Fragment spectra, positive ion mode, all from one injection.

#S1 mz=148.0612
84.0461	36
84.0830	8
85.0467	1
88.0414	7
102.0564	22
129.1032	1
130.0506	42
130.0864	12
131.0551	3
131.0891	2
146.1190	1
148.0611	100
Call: [M+H]+ of C5H9NO4, probably glutamic acid, NC(CCC(=O)O)C(=O)O. Likely class: Carboxylic acids and derivatives. This scan alone may not settle the call. (p = 0.87). It comes off at 0.3 min.
Ranked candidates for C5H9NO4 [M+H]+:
glutamic acid, NC(CCC(=O)O)C(=O)O 87%
something else 13%
Peaks:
m/z 102.0564 C4H8NO2+ (CH2O2 lost)
m/z 130.0506 C5H8NO3+ (H2O lost)
m/z 148.0611 C5H10NO4+ precursor

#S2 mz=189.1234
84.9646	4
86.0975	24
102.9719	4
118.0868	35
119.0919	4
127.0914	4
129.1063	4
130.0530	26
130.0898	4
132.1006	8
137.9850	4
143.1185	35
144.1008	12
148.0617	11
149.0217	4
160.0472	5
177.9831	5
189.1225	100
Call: Ion C8H17N2O3+, likely [M+H]+ of C8H16N2O3; structure open. Likely class: Carboxylic acids and derivatives. (p = 0.89). It comes off at 0.4 min.
Ranked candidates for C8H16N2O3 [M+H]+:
Gly-Ile, CCC(C)C(NC(=O)CN)C(=O)O 8%
Ala-Val, CC(N)C(=O)NC(C(=O)O)C(C)C 6%
something else 86%
Peaks:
m/z 86.0975 C5H12N+
m/z 118.0868 C5H12NO2+ (C3H5NO lost)
m/z 132.1006 C6H14NO2+ (C2H3NO lost)
m/z 143.1185 C7H15N2O+ (CH2O2 lost)
m/z 144.1008 C7H14NO2+ (CH3NO lost)
m/z 189.1225 C8H17N2O3+ precursor

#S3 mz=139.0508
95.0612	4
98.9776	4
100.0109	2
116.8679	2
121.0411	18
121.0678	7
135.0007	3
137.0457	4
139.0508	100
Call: Ion C6H7N2O2+, likely [M+H]+ of C6H6N2O2; structure open. (p = 0.76). It comes off at 0.4 min.
Ranked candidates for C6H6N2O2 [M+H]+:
Urocanic acid, O=C(O)C=Cc1cnc[nH]1 31%
something else 69%
Peaks:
m/z 95.0612 C5H7N2+ (CO2 lost)
m/z 121.0411 C6H5N2O+ (H2O lost)

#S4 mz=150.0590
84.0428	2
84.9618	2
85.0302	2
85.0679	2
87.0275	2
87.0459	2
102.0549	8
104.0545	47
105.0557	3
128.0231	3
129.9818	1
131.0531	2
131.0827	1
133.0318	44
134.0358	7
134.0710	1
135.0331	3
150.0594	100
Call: Composition C5H12NO2S+; not identified further. This scan alone may not settle the call. It comes off at 0.4 min.

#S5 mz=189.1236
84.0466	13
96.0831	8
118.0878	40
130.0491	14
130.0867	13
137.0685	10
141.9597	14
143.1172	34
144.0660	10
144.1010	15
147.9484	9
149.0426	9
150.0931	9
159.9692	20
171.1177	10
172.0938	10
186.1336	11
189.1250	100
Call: Ion C8H17N2O3+, likely [M+H]+ of C8H16N2O3; structure open. It comes off at 0.4 min.

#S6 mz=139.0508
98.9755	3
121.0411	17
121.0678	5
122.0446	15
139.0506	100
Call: Ion C6H7N2O2+, likely [M+H]+ of C6H6N2O2; structure open. It comes off at 0.4 min.

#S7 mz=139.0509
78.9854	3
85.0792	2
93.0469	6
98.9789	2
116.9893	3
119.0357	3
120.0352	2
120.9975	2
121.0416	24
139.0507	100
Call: Composition C6H7N2O2+; not identified further. This scan alone may not settle the call. It comes off at 0.4 min.

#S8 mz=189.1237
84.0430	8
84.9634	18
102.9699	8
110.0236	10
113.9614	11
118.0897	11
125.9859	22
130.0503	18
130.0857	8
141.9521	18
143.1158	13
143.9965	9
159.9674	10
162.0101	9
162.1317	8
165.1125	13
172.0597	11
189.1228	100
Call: Composition C8H17N2O3+; not identified further. This scan alone may not settle the call. It comes off at 0.4 min.

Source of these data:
Organism: Mus musculus
MS platform: maXis
Study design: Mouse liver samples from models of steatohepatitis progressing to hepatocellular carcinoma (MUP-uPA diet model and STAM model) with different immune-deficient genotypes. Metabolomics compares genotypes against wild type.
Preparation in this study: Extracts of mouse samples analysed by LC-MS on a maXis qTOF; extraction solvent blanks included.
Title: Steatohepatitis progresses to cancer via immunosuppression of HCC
Tags: HCC, NAFLD, NASH
